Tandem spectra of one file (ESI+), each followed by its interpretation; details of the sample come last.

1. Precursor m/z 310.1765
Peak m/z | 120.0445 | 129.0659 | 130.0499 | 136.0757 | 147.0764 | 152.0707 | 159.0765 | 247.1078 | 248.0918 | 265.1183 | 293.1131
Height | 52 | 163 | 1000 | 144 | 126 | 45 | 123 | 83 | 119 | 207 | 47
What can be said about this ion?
Tentative composition C15H24N3O4+. Class: Carboxylic acids and derivatives. (p = 0.89). Elutes at 107 s.
Peak formulas, by exact mass: 120.0445 = C7H6NO+ (loss of C8H18N2O3); 129.0659 = C5H9N2O2+ (loss of C10H15NO2); 130.0499 = C5H8NO3+ (loss of C10H16N2O); 136.0757 = C8H10NO+ (loss of C7H14N2O3); 147.0764 = C5H11N2O3+ (loss of C10H13NO); 152.0707 = C8H10NO2+ (loss of C7H14N2O2); 159.0765 = C6H11N2O3+ (loss of C9H13NO); 247.1078 = C13H15N2O3+ (loss of C2H9NO); 265.1183 = C13H17N2O4+ (loss of C2H7N)

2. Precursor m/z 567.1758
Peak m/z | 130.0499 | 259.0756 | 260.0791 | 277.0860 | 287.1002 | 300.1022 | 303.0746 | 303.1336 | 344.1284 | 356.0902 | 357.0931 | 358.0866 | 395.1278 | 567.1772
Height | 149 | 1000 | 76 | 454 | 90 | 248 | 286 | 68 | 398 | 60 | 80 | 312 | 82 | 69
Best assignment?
Low-mass fragments fit 130.0499 C5H8NO3+. Tentative formulas, best first: C32H27N2O8+, score 0.12. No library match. Elutes at 108 s.

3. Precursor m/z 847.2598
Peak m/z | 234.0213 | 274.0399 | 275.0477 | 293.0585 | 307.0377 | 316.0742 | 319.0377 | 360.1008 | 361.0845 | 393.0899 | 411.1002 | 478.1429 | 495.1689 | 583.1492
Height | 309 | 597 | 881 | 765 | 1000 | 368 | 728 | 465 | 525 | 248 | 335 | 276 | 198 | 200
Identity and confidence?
[2M+Na]+ of C15H20N6O8; best candidate, uncertain: N6-Threonylcarbamoyladenosine, CC(O)C(NC(=O)Nc1ncnc2c1ncn2C1OC(CO)C(O)C1O)C(=O)O. Another ion of the same compound would help confirm this. (p = 0.62). Elutes at 108 s.

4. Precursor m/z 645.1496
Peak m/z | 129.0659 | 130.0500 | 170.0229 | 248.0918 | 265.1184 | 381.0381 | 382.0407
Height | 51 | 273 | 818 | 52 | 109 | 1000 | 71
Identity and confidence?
Low-mass fragments fit 130.0500 C5H8NO3+, 129.0659 C5H9N2O2+. Formula: undetermined. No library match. Elutes at 108 s.

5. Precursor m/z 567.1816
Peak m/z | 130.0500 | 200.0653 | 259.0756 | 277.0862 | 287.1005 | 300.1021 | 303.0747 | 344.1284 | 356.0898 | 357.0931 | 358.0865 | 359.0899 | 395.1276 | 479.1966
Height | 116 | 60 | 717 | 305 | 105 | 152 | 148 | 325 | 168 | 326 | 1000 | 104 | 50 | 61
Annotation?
Low-mass fragments fit 130.0500 C5H8NO3+. Tentative formulas, best first: C25H31N2O13+, score 0.43. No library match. Elutes at 109 s.

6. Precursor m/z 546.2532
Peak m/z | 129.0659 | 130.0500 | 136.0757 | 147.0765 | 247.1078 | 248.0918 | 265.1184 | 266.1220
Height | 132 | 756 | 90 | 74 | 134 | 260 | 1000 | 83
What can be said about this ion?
[2M+NH4]+ of C13H16N2O4; best candidate, uncertain: Phenylacetylglutamine, NC(=O)CCC(NC(=O)Cc1ccccc1)C(=O)O. Another ion of the same compound would help confirm this. (p = 0.70). Elutes at 109 s.
Peak formulas, by exact mass: 129.0659 = C5H9N2O2+; 130.0500 = C5H8NO3+; 136.0757 = C8H10NO+; 147.0765 = C5H11N2O3+; 247.1078 = C13H15N2O3+; 265.1184 = C13H17N2O4+

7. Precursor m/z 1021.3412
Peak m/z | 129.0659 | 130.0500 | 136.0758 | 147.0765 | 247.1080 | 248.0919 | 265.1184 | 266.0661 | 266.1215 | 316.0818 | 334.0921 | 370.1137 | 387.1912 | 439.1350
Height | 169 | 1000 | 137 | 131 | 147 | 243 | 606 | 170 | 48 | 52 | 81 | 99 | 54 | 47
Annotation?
Low-mass fragments fit 147.0765 C5H11N2O3+, 136.0758 C8H10NO+, 130.0500 C5H8NO3+, 129.0659 C5H9N2O2+. Formula: undetermined. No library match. Elutes at 111 s.

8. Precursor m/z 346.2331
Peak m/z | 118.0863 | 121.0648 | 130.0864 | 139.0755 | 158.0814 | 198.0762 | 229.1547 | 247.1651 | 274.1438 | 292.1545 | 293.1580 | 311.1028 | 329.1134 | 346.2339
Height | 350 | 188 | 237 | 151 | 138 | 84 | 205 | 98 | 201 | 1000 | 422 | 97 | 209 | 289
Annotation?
Tentative composition C16H32N3O5+. Another ion of the same compound would help confirm this. Some main peaks are unassigned, so the spectrum may be mixed. Elutes at 117 s.

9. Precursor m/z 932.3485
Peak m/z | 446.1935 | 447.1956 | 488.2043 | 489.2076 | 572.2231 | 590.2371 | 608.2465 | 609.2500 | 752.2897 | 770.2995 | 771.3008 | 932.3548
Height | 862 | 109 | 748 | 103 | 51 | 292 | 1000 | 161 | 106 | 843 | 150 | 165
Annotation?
Mass differences fit C6H10O5 to 770.2995, C12H20O10 to 608.2465. Formula: undetermined. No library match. Elutes at 117 s.

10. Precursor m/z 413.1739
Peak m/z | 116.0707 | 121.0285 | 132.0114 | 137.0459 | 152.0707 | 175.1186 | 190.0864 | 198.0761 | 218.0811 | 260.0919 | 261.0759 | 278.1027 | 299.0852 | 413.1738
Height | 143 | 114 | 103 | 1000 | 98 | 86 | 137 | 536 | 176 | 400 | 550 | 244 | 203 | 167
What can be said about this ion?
Low-mass fragments fit 152.0707 C8H10NO2+, 116.0707 C5H10NO2+. Formula: undetermined. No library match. Elutes at 117 s.

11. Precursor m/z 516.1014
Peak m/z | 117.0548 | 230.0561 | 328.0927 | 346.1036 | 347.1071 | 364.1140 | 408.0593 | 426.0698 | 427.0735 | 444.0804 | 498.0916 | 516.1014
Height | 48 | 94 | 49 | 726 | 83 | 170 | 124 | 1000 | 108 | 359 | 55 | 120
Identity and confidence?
Likely CC(OP(=O)(O)OCC(O)C(O)C(O)Cn1c2nc(=O)[nH]c(=O)c-2cc2ccc(O)cc21)C(=O)O (C19H22N3O12P, [M+H]+). (p = 0.75). Elutes at 119 s.
Peak formulas, by exact mass: 117.0548 = C5H9O3+; 230.0561 = C11H8N3O3+; 408.0593 = C16H15N3O8P+ (loss of C3H8O4); 426.0698 = C16H17N3O9P+ (loss of C3H6O3); 444.0804 = C16H19N3O10P+ (loss of C3H4O2); 498.0916 = C19H21N3O11P+ (loss of H2O); 516.1014 = precursor
Structure candidates for C19H22N3O12P [M+H]+, most likely first: 0.75 CC(OP(=O)(O)OCC(O)C(O)C(O)Cn1c2nc(=O)[nH]c(=O)c-2cc2ccc(O)cc21)C(=O)O; 0.25 something else

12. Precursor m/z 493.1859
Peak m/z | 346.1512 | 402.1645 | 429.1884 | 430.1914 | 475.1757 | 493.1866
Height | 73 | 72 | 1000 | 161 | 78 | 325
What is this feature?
Formula: undetermined. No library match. Elutes at 120 s.

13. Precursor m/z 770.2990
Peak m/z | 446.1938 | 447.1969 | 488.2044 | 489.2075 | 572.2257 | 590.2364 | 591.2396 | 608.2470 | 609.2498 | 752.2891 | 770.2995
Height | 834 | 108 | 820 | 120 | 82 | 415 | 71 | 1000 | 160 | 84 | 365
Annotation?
Mass differences fit C6H10O5 to 608.2470, C6H12O6 to 590.2364, C12H20O10 to 446.1938. Formula: undetermined. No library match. Elutes at 122 s.

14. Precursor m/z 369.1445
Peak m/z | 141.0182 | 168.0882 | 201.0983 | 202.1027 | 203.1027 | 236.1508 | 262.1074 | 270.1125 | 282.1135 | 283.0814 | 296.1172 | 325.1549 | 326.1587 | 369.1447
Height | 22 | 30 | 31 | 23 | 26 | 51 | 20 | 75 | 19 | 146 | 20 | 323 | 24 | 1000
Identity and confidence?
Tentative composition C20H21N2O5+. Another ion of the same compound would help confirm this. (p = 0.59). Elutes at 123 s.
Peak formulas, by exact mass: 141.0182 = C6H5O4+; 203.1027 = C8H15N2O4+ (loss of C12H6O); 262.1074 = C14H16NO4+ (loss of C6H5NO); 270.1125 = C16H16NO3+ (loss of C4H5NO2); 282.1135 = C17H16NO3+ (loss of C3H5NO2); 325.1549 = C19H21N2O3+ (loss of CO2); 369.1447 = precursor

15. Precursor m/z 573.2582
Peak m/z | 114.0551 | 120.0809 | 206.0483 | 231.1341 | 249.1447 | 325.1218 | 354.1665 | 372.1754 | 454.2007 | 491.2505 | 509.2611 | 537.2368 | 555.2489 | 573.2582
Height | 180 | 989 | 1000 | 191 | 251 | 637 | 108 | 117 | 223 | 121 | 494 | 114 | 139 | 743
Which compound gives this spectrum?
Mass differences fit H2O to 555.2489, 2 H2O to 537.2368. Low-mass fragments fit 120.0809 C8H10N+, 114.0551 C5H8NO2+. Possible markers: 120.0809 (phenylalanine immonium). Tentative formulas, best first: C25H41N4O9S+, score 0.22. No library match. Elutes at 126 s.

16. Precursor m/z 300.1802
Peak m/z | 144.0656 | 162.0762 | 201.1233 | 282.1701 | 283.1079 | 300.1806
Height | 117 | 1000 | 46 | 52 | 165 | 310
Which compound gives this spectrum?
Tentative composition C15H26NO5+. (p = 0.81). Elutes at 127 s.
Peak formulas, by exact mass: 144.0656 = C6H10NO3+ (loss of C9H16O2); 162.0762 = C6H12NO4+ (loss of C9H14O); 282.1701 = C15H24NO4+ (loss of H2O); 300.1806 = precursor

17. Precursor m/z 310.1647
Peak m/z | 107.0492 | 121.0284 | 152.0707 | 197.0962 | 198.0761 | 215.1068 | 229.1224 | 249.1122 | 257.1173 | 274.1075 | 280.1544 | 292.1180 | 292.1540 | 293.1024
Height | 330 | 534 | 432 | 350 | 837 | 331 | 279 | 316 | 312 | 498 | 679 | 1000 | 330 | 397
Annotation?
Ion formula C16H24NO5+; adduct and structure open. (p = 0.92). Elutes at 128 s.
Peak formulas, by exact mass: 107.0492 = C7H7O+; 121.0284 = C7H5O2+ (loss of C9H19NO3); 152.0707 = C8H10NO2+ (loss of C8H14O3); 197.0962 = C14H13O+ (loss of C2H11NO4); 198.0761 = C9H12NO4+ (loss of C7H12O); 215.1068 = C14H15O2+ (loss of C2H9NO3); 229.1224 = C15H17O2+ (loss of CH7NO3); 249.1122 = C14H17O4+ (loss of C2H7NO); 257.1173 = C16H17O3+ (loss of 2 H2O + NH3); 280.1544 = C15H22NO4+ (loss of CH2O); 292.1540 = C16H22NO4+ (loss of H2O)

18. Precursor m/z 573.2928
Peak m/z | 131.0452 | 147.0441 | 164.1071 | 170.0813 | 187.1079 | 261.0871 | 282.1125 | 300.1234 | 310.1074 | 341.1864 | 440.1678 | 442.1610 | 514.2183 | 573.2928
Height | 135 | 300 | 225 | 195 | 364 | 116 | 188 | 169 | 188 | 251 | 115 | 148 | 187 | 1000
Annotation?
Mass differences fit C3H9N to 514.2183. Low-mass fragments fit 170.0813 C8H12NO3+, 164.1071 C10H14NO+. Formula: undetermined. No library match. Elutes at 130 s.

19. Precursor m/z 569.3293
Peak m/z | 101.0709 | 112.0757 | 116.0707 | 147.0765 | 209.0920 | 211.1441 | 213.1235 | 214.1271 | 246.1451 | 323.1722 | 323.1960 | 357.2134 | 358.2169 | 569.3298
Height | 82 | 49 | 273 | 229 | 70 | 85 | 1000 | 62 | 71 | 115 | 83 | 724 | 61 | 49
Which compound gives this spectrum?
Likely formula C24H46N6O8 ([M+Na]+, ion C24H46N6NaO8+). Class: Fatty Acyls. This scan alone may not settle the call. (p = 0.89). Elutes at 130 s.
Peak formulas, by exact mass: 101.0709 = C4H9N2O+; 112.0757 = C6H10NO+; 116.0707 = C5H10NO2+; 147.0765 = C5H11N2O3+; 209.0920 = C10H13N2O3+; 211.1441 = C11H19N2O2+; 213.1235 = C10H17N2O3+; 323.1722 = C15H23N4O4+; 323.1960 = C17H27N2O4+; 569.3298 = precursor
Structure candidates for C24H46N6O8 [M+Na]+, most likely first: 0.40 CC(=O)N(O)CCCCCNC(=O)CCC(=O)N(O)CCCCCNC(=O)CCC(=O)N(O)CCCCN; 0.05 CC(=O)N(O)CCCCN=C(O)CCC(=O)N(O)CCCCCN=C(O)CCC(=O)N(O)CCCCCN; 0.55 something else

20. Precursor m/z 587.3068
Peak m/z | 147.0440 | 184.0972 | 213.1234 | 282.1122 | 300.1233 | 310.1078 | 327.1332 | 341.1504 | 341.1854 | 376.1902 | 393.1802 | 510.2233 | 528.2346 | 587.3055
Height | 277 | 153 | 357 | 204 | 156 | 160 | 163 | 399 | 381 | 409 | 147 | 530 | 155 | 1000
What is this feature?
Tentative composition C30H43N4O8+. This scan alone may not settle the call. (p = 0.82). Elutes at 131 s.
Peak formulas, by exact mass: 147.0440 = C9H7O2+; 184.0972 = C9H14NO3+; 213.1234 = C10H17N2O3+; 282.1122 = C17H16NO3+; 300.1233 = C17H18NO4+; 310.1078 = C18H16NO4+; 327.1332 = C18H19N2O4+; 341.1504 = C19H21N2O4+; 341.1854 = C20H25N2O3+; 376.1902 = C24H26NO3+; 393.1802 = C23H25N2O4+ (loss of C7H18N2O4); 510.2233 = C27H32N3O7+ (loss of C3H11NO); 528.2346 = C27H34N3O8+ (loss of C3H9N); 587.3055 = precursor
Structure candidates for C30H43N4O8 [M]+, most likely first: 0.30 Tyrobetaine, CC(NC(=O)C(NC(=O)C(Cc1ccc(O)cc1)NC(=O)C(Cc1ccc(O)cc1)[N+](C)(C)C)C(O)C(C)C)C(=O)O; 0.70 something else

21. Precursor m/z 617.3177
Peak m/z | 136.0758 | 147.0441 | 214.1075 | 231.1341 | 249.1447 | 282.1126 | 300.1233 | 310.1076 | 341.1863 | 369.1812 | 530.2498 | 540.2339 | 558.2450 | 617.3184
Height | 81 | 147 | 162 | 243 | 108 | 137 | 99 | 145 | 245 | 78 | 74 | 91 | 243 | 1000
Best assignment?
Mass differences fit C3H9N to 558.2450. Low-mass fragments fit 136.0758 C8H10NO+. Possible markers: 136.0758 (tyrosine immonium). Formula: undetermined. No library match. Elutes at 131 s.

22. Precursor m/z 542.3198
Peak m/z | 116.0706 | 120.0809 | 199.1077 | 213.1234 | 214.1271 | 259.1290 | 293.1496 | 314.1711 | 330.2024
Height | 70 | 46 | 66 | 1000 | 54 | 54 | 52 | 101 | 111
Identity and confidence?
Low-mass fragments fit 116.0706 C5H10NO2+. Formula: undetermined. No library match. Elutes at 132 s.

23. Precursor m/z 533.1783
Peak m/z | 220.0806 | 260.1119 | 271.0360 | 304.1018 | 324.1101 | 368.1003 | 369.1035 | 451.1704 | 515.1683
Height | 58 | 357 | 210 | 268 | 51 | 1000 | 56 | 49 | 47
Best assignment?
Tentative formulas, best first: C22H33N2O11S+, score 0.26; C25H29N2O11+, score 0.10. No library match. Elutes at 132 s.

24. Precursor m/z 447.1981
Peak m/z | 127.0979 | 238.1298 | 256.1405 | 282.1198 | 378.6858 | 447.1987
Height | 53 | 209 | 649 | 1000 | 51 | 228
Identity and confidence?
Formula: undetermined. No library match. Elutes at 133 s.

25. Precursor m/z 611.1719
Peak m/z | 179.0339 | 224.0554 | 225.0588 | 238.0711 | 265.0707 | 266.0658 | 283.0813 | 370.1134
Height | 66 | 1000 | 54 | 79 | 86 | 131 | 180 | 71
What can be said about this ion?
Tentative formulas, best first: C26H31N2O15+, score 0.30. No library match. Elutes at 137 s.

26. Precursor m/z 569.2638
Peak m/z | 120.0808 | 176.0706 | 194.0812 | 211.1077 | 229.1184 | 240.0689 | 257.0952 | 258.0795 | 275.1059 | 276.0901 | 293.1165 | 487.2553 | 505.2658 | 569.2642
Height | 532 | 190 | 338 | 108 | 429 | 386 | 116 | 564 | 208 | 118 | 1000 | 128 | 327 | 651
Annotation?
Low-mass fragments fit 120.0808 C8H10N+. Possible markers: 120.0808 (phenylalanine immonium). Tentative formulas, best first: C26H41N4O8S+, score 0.19. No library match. Elutes at 138 s.

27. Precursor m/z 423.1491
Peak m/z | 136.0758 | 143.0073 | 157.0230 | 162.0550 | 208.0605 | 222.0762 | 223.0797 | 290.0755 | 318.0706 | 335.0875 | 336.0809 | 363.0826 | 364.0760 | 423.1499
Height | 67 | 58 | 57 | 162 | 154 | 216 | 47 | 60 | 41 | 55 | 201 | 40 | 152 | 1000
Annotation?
Tentative composition C19H24FN4O4S+. (p = 0.57). Elutes at 141 s.
Peak formulas, by exact mass: 136.0758 = C8H10NO+; 143.0073 = C5H4FN2S+; 157.0230 = C6H6FN2S+; 162.0550 = C9H8NO2+; 208.0605 = C10H10NO4+; 222.0762 = C11H12NO4+; 318.0706 = C15H13FN3O2S+ (loss of C4H11NO2); 335.0875 = C16H16FN2O3S+ (loss of C3H8N2O); 336.0809 = C15H15FN3O3S+ (loss of C4H9NO); 363.0826 = C17H16FN2O4S+ (loss of C2H8N2); 364.0760 = C16H15FN3O4S+ (loss of C3H9N); 423.1499 = precursor

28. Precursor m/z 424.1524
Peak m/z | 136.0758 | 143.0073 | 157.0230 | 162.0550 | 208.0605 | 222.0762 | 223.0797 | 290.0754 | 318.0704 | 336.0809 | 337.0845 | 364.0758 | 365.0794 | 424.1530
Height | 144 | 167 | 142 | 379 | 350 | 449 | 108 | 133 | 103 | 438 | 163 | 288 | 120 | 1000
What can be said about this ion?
Low-mass fragments fit 136.0758 C8H10NO+. Possible markers: 136.0758 (tyrosine immonium). Formula: undetermined. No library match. Elutes at 141 s.

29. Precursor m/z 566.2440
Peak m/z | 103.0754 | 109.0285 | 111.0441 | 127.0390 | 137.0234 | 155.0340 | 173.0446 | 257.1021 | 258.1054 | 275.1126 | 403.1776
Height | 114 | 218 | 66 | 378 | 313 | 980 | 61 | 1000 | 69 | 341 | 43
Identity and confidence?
Likely formula C25H35N5O10 ([M+H]+, ion C25H36N5O10+). This scan alone may not settle the call. (p = 0.82). Elutes at 142 s.
Peak formulas, by exact mass: 103.0754 = C5H11O2+; 109.0285 = C6H5O2+; 111.0441 = C6H7O2+; 127.0390 = C6H7O3+; 137.0234 = C7H5O3+; 155.0340 = C7H7O4+; 173.0446 = C7H9O5+; 403.1776 = C23H23N4O3+ (loss of C2H13NO7)

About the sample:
Species: Streptomyces sp.
Instrument: Q Exactive
Sample: material: culture extract; method: C18 reversed phase, positive mode DDA, Q Exactive; time: 14 days; medium: ISP-2 agar; extract: methanol
Data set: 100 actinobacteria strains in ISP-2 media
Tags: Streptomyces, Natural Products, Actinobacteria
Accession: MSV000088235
